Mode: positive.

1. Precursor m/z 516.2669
116.0707 14 C5H10NO2+
166.0865 100 C9H12NO2+
169.1338 14 C9H17N2O+
197.1285 16 C10H17N2O2+
240.1236 16 C12H18NO4+
241.1185 15 C11H17N2O4+
298.1402 26 C13H20N3O5+
329.1500 81
341.1837 15 C17H27NO6+•
357.1450 14 C19H21N2O5+
Assignment: Ion formula probably C22H38N5O9+. The call may need more than this one scan. (p = 0.66). RT = 172 s

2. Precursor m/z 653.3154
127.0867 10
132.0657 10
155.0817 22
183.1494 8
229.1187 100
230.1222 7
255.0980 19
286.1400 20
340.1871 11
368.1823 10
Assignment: By mass alone: 155.0817 C7H11N2O2+, 132.0657 C5H10NO3+, 127.0867 C6H11N2O+. RT = 147 s

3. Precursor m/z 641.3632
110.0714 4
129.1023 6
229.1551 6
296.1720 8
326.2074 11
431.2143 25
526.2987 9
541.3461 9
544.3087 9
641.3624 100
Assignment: By mass alone: 110.0714 C5H8N3+. RT = 157 s

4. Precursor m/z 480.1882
320.1397 5 C19H18N3O2+
346.1554 9 C21H20N3O2+
349.1187 6 C20H17N2O4+
402.1452 3
417.1560 4
418.1395 7 C23H20N3O5+ (loss of CH6N2O)
446.1350 34
447.1383 6
463.1616 100 C24H23N4O6+ (loss of NH3)
464.1649 17
Assignment: Ion formula probably C24H26N5O6+. (p = 0.53). RT = 163 s

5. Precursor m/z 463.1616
277.1340 14 C18H17N2O+
303.1133 15 C19H15N2O2+
320.1399 18 C19H18N3O2+
346.1555 20 C21H20N3O2+
349.1190 17 C20H17N2O4+
417.1558 14 C23H21N4O4+ (loss of CH2O2)
418.1389 13 C23H20N3O5+ (loss of CH3NO)
446.1352 79 C24H20N3O6+ (loss of NH3)
447.1385 14
463.1617 100 precursor
Assignment: Ion formula probably C24H23N4O6+. (p = 0.72). RT = 163 s

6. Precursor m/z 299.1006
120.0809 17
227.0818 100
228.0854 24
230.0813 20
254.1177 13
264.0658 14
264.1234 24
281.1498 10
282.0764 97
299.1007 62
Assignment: Ion formula probably C14H16N2NaO4+. This scan alone may not settle the call. RT = 153 s

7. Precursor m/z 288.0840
120.0809 3
128.0706 3 C6H10NO2+
128.1071 5
130.0654 3 C9H8N+
141.0159 24 C4H6NaO4+
142.0629 9 C8H9NNa+
188.0684 32 C9H11NNaO2+
225.1234 3
246.1324 8
288.0846 100 precursor
Assignment: Likely N-succinyl-phenylalanine, O=C(O)CCC(=O)NC(Cc1ccccc1)C(=O)O (C13H15NO5, [M+Na]+). Class: Carboxylic acids and derivatives. (p = 0.71). RT = 164 s.
Structure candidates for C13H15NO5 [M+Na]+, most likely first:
  0.71 N-succinyl-phenylalanine, O=C(O)CCC(=O)NC(Cc1ccccc1)C(=O)O
  0.29 none of these

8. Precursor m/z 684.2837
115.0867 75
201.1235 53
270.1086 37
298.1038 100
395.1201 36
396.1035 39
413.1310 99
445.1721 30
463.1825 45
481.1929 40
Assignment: By mass alone: 115.0867 C5H11N2O+. RT = 134 s

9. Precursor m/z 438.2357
116.0707 14 C5H10NO2+
120.0809 14
201.1388 22 C13H17N2+
229.1342 10 C14H17N2O+
229.1550 28 C11H21N2O3+
234.1240 32 C12H16N3O2+
235.1556 100 C12H19N4O+
257.1287 10 C15H17N2O2+
263.1507 23 C13H19N4O2+
281.1612 41 C13H21N4O3+
Assignment: Ion formula probably C20H32N5O6+. (p = 0.64). RT = 166 s

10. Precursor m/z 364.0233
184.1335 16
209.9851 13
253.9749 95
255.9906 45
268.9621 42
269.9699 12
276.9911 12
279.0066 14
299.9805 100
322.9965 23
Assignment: Reads as iron adduct ion (FeC15H16O7+). (p = 0.68). RT = 142 s

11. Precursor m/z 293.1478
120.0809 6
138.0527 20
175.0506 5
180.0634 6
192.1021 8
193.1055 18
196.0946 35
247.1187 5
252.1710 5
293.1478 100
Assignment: No confident match or formula. RT = 165 s

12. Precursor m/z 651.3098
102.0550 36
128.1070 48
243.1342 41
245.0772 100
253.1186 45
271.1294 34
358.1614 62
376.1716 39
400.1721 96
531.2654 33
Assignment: By mass alone: 128.1070 C7H14NO+, 102.0550 C4H8NO2+. RT = 162 s

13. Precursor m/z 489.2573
129.1024 27
197.1286 23 C10H17N2O2+
213.1236 100 C10H17N2O3+
229.1185 49 C10H17N2O4+
243.1343 46 C11H19N2O4+
245.0771 58 C9H13N2O6+
253.1550 31 C13H21N2O3+
330.1665 30 C14H24N3O6+
358.1615 44 C15H24N3O7+
368.2183 28 C18H30N3O5+
Assignment: C21H37N4O9+; most likely C21H36N4O9 as [M+H]+. No structure assigned. (p = 0.85). RT = 130 s

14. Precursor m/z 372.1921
156.1022 22 C8H14NO2+
169.1338 35 C9H17N2O+
201.1388 63 C13H17N2+
213.1236 100 C10H17N2O3+
215.1393 52 C10H19N2O3+
229.1339 33 C14H17N2O+
241.1185 34 C11H17N2O4+
257.1288 39 C15H17N2O2+
259.1292 21
326.2080 33
Assignment: Ion formula probably C20H26N3O4+. (p = 0.53). RT = 173 s

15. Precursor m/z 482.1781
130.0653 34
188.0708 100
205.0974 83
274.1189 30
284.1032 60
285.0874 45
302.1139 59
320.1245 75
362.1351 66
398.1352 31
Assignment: Precursor loses C6H10O5 to 320.1245, C6H12O6 to 302.1139. By mass alone: 130.0653 C9H8N+. RT = 138 s

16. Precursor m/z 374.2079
120.0809 8
153.1388 100 C9H17N2+
166.0866 9 C9H12NO2+
181.1337 75 C10H17N2O+
209.1286 86 C11H17N2O2+
215.1393 36 C10H19N2O3+
243.1341 35 C11H19N2O4+
261.1447 9
277.1552 17 C15H21N2O3+ (loss of C5H7NO)
374.2077 17 precursor
Assignment: Ion formula probably C20H28N3O4+. This ion alone may not settle the call. (p = 0.62). RT = 153 s

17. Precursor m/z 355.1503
162.1028 67
166.0865 46 C9H12NO2+
190.0977 21
208.1335 62 C12H18NO2+
210.0764 58 C10H12NO4+
252.1234 100 C13H18NO4+
265.1551 11 C14H21N2O3+ (loss of C2H2O4)
309.1444 16 C15H21N2O5+ (loss of CH2O2)
311.1605 88 C15H23N2O5+ (loss of CO2)
355.1516 12 precursor
Assignment: Ion formula probably C16H23N2O7+. (p = 0.72). RT = 150 s

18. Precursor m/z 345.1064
116.0708 7 C5H10NO2+
120.0811 4
188.0692 4 C9H11NNaO2+
193.0862 4 C11H13O3+
198.0375 88 C6H9NNaO5+
199.0400 6
245.0901 38 C11H14N2NaO3+
247.1081 17 C13H15N2O3+ (loss of C2H3NaO3)
300.0871 7
345.1062 100 precursor
Assignment: C15H18N2NaO6+; most likely C15H18N2O6 as [M+Na]+. No structure assigned. Class: Carboxylic acids and derivatives. This ion alone may not settle the call. (p = 0.86). RT = 148 s

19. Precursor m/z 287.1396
110.0840 2
114.0663 3
132.0656 5 C5H10NO3+
138.0789 4 C7H10N2O+•
152.0456 5
174.0875 2
241.1338 8 C15H17N2O+ (loss of CH2O2)
259.1443 6 C15H19N2O2+ (loss of CO)
269.1037 5
287.1393 100 precursor
Assignment: C16H19N2O3+; most likely C16H18N2O3 as [M+H]+. No structure assigned. (p = 0.80). RT = 125 s

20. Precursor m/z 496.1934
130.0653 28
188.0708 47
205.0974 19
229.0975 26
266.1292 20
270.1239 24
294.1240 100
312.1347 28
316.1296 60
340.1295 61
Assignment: Precursor loses C6H12O6 to 316.1296. By mass alone: 130.0653 C9H8N+. RT = 139 s

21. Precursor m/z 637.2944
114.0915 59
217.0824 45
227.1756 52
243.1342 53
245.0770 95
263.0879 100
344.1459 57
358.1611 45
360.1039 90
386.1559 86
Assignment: By mass alone: 114.0915 C6H12NO+. RT = 145 s

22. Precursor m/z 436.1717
120.0809 100
132.0656 65 C5H10NO3+
148.0758 9 C9H10NO+
150.0916 11 C9H12NO+
199.1232 13 C13H15N2+
223.1444 8 C12H19N2O2+
225.1237 9 C11H17N2O3+
233.1652 21 C14H21N2O+
261.1601 35 C15H21N2O2+
305.1138 9 C15H17N2O5+
Assignment: Ion formula probably C20H26N3O8+. (p = 0.54). RT = 142 s

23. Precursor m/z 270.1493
112.0758 2
126.0915 2
154.0865 2
168.0809 3
186.0915 19 C12H12NO+ (loss of C5H8O)
214.0865 87 C13H12NO2+ (loss of C4H8)
215.0900 6
224.0919 4
225.1236 2
270.1491 100 precursor
Assignment: Ion formula probably C17H20NO2+. (p = 0.64). RT = 145 s

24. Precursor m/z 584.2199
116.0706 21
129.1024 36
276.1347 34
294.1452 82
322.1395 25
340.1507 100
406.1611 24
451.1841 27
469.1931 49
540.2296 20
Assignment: Precursor loses CO2 to 540.2296. By mass alone: 116.0706 C5H10NO2+. RT = 156 s

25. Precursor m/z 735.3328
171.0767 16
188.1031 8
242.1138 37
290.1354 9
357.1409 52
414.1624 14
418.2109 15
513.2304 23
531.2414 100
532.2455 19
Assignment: By mass alone: 171.0767 C7H11N2O3+. RT = 151 s

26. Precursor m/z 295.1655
120.0809 4
121.0650 4
132.1021 4
136.0759 100 C8H10NO+
137.0791 4
166.0865 4
249.1600 11 C14H21N2O2+ (loss of CH2O2)
254.1002 37
277.1550 8 C15H21N2O3+ (loss of H2O)
295.1656 62 precursor
Assignment: Likely H-Tyr-Ile-OH, CCC(C)C(NC(=O)C(N)Cc1ccc(O)cc1)C(=O)O or a close isomer (C15H22N2O4, [M+H]+). Class: Carboxylic acids and derivatives. (p = 0.79). RT = 143 s.
Structure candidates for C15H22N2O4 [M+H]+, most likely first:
  0.06 H-Tyr-Ile-OH, CCC(C)C(NC(=O)C(N)Cc1ccc(O)cc1)C(=O)O
  0.04 H-Tyr-Leu-OH, CC(C)CC(NC(=O)C(N)Cc1ccc(O)cc1)C(=O)O
  0.90 none of these

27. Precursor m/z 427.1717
116.0707 16 C5H10NO2+
162.0914 9 C10H12NO+
166.0865 8 C9H12NO2+
208.1334 100 C12H18NO2+
209.1369 8
252.1233 87 C13H18NO4+
306.1532 13
337.1760 16 C17H25N2O5+ (loss of C2H2O4)
383.1817 95 C18H27N2O7+ (loss of CO2)
384.1851 12
Assignment: C19H27N2O9+; most likely C19H26N2O9 as [M+H]+. No structure assigned. (p = 0.74). RT = 157 s

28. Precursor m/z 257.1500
114.0915 14 C6H12NO+
116.0707 100 C5H10NO2+
117.0740 3
130.0652 6 C9H8N+
142.0864 5 C7H12NO2+
183.1130 3
211.1266 4
239.1215 13
Assignment: C12H21N2O4+; most likely C12H20N2O4 as [M+H]+. No structure assigned. (p = 0.84). RT = 129 s.
Structure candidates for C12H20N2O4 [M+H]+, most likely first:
  0.31 CC(=O)NC(C(=O)N1CCCC1C(=O)O)C(C)C
  0.69 none of these

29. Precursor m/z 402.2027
112.0758 100 C6H10NO+
116.0708 19 C5H10NO2+
129.1024 38
213.1236 30 C10H17N2O3+
213.1388 24 C14H17N2+
259.1444 82 C15H19N2O2+
269.1288 17 C16H17N2O2+
287.1390 25 C16H19N2O3+
310.1290 31
402.2025 18 precursor
Assignment: C21H28N3O5+; most likely C21H27N3O5 as [M+H]+. No structure assigned. (p = 0.90). RT = 168 s

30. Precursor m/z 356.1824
140.0707 22 C7H10NO2+
153.1025 18 C8H13N2O+
168.0657 64 C8H10NO3+
169.1338 17 C9H17N2O+
181.0973 25 C9H13N2O2+
215.1394 100 C10H19N2O3+
225.0872 14 C10H13N2O4+
310.1767 14 C15H24N3O4+ (loss of CH2O2)
312.1921 49 C15H26N3O4+ (loss of CO2)
356.1820 16 precursor
Assignment: C16H26N3O6+; most likely C16H25N3O6 as [M+H]+. No structure assigned. (p = 0.86). RT = 127 s

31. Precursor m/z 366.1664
120.0809 13
125.0711 13 C6H9N2O+
179.1181 82 C10H15N2O+
207.1131 49 C11H15N2O2+
209.1287 100 C11H17N2O2+
248.0369 15
276.1708 13 C15H22N3O2+ (loss of C2H2O4)
302.0110 11
304.1660 19 C16H22N3O3+ (loss of CH2O3)
322.1765 66 C16H24N3O4+ (loss of CO2)
Assignment: C17H24N3O6+; most likely C17H23N3O6 as [M+H]+. No structure assigned. Class: Carboxylic acids and derivatives. (p = 0.70). RT = 163 s

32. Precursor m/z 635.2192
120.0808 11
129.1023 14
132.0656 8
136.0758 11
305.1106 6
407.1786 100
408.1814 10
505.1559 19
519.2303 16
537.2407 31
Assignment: By mass alone: 136.0758 C8H10NO+, 132.0656 C5H10NO3+. RT = 139 s

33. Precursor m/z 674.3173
129.1022 21
285.1560 19 C12H21N4O4+
318.1456 19
387.2025 17
415.1976 23
449.2026 15 C21H29N4O7+
515.2619 27
543.2569 62 C26H35N6O7+
546.2562 100 C26H36N5O8+
547.2610 15
Assignment: C31H44N7O10+; most likely C31H43N7O10 as [M+H]+. No structure assigned. Class: Polypeptides. (p = 0.88). RT = 140 s

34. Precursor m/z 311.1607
120.0809 13
152.0707 15 C8H10NO2+
166.0866 17 C9H12NO2+
170.0814 29 C8H12NO3+
198.0763 63 C9H12NO4+
265.0277 14
265.1554 20 C14H21N2O3+ (loss of CH2O2)
266.1027 100 C13H16NO5+ (loss of C2H7N)
284.1034 67
311.1605 90 precursor
Assignment: Ion formula probably C15H23N2O5+. This scan alone may not settle the call. (p = 0.82). RT = 160 s

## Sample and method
Source: Lysinibacillus sp. BK089
Acquired on: Q Exactive
Study design: Bacterial isolates from Populus trees were each grown in R2A medium, and their culture supernatants were profiled by LC-MS/MS. The study surveys the metabolite output of 153 isolates, with culture medium blanks as controls.
Strain: Lysinibacillus sp. BK089
Medium: R2A
Method: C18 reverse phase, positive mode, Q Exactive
Material: culture supernatant
Extract: methanol-water (1:1)
Title: Populus trees 153 microbial isolates
Accession: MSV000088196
